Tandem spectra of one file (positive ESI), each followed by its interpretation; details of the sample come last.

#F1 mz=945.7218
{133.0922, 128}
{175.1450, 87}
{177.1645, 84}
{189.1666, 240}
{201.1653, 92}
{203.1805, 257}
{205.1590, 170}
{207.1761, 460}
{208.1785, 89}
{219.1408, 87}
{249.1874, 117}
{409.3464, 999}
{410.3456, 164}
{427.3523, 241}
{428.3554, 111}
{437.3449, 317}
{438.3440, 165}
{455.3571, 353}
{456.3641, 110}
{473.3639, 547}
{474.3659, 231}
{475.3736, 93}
Best ion formula, uncertain: C60H97O8+. tR 6.0 min.

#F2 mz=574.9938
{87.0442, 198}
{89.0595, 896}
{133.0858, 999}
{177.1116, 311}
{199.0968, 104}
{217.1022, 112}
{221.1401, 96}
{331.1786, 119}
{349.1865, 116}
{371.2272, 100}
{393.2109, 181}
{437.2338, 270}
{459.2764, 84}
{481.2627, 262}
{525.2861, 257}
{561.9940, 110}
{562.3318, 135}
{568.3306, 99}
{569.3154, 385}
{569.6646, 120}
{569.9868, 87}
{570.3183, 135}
Low-mass fragments fit 89.0595 C4H9O2+, 87.0442 C4H7O2+. Formula: undetermined. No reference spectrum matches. tR 3.6 min.

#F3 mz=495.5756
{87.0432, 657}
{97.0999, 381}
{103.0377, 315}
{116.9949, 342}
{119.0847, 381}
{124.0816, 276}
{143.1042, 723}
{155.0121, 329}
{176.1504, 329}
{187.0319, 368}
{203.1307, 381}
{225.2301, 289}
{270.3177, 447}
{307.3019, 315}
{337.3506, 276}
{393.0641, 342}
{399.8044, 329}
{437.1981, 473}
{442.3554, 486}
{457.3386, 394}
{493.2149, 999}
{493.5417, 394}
Low-mass fragments fit 119.0847 C9H11+, 87.0432 C4H7O2+. Formula: undetermined. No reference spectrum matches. tR 10.1 min.

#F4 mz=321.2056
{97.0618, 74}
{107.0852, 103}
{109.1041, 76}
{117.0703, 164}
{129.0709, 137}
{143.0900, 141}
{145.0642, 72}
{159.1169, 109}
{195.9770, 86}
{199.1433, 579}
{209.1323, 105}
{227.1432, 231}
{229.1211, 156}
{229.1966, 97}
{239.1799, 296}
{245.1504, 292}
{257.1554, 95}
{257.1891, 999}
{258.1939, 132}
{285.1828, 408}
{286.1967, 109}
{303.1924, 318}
The ion is C19H29O4+. Another ion of the same compound would help confirm this. tR 3.7 min.

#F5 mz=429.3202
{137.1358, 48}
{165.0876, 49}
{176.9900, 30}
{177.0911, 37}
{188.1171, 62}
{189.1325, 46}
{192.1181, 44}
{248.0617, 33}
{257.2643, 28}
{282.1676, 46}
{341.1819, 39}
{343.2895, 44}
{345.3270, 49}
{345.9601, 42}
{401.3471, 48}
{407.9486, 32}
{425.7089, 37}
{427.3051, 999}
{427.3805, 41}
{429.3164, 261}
Best ion formula, uncertain: C24H45O6+. tR 10.4 min.

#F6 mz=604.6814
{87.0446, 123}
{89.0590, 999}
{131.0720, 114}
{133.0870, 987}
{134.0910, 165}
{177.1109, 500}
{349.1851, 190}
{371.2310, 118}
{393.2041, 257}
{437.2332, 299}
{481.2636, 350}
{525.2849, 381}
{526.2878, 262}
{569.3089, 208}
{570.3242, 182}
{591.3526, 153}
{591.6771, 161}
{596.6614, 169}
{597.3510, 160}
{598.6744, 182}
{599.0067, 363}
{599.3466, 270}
Low-mass fragments fit 89.0590 C4H9O2+, 87.0446 C4H7O2+. Formula: undetermined. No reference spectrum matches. tR 3.7 min.

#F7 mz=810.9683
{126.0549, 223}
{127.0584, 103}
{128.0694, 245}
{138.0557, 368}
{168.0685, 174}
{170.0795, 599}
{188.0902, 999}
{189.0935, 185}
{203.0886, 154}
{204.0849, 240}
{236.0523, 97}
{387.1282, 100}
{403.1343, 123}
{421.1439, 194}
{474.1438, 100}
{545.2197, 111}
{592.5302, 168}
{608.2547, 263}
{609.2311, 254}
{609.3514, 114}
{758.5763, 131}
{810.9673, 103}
Low-mass fragments fit 138.0557 C7H8NO2+. Formula: undetermined. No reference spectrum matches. tR 2.1 min.

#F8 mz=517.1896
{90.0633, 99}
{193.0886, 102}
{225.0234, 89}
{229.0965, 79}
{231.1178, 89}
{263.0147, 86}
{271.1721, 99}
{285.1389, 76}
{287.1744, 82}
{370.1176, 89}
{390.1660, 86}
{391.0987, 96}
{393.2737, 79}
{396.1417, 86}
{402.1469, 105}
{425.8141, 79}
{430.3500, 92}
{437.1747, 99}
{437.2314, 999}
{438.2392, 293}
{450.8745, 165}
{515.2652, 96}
Losses from the precursor: SO3 to 437.2314. Formula: undetermined. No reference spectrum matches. tR 2.4 min.

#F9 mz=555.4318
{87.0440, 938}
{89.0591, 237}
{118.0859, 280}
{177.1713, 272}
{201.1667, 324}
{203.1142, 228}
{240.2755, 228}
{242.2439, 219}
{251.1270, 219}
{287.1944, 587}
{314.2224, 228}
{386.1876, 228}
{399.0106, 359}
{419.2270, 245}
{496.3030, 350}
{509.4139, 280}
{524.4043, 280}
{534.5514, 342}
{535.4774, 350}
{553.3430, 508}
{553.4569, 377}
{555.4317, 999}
Low-mass fragments fit 118.0859 C5H12NO2+, 89.0591 C4H9O2+, 87.0440 C4H7O2+. Formula: undetermined. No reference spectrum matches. tR 10.5 min.

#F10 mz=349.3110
{89.0591, 74}
{99.0764, 69}
{111.0442, 162} "C6H7O2+"
{124.0515, 272} "C7H8O2+•"
{125.0566, 63}
{165.1649, 44}
{166.1015, 82}
{177.1773, 93}
{185.2119, 58}
{305.1858, 52}
{349.3102, 999} "C23H41O2+ (precursor)"
Best ion formula, uncertain: C23H41O2+. tR 8.2 min.
Candidates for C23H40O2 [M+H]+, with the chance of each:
  5-Heptadecylresorcinol, CCCCCCCCCCCCCCCCCc1cc(O)cc(O)c1 0.49
  other 0.51

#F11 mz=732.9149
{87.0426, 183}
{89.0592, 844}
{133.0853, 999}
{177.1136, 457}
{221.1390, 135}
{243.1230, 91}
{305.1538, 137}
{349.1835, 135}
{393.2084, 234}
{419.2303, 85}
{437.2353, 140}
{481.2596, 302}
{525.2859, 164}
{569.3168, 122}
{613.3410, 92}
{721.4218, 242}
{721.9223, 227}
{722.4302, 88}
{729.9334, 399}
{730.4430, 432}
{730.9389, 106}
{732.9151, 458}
Low-mass fragments fit 89.0592 C4H9O2+. Formula: undetermined. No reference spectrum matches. tR 3.5 min.

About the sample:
Organism or sample type: Homo sapiens
Instrument: maXis impact HD
This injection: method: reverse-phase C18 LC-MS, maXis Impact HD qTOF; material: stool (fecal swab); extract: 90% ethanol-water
Project: American Gut Phase 1 - Metabolomics
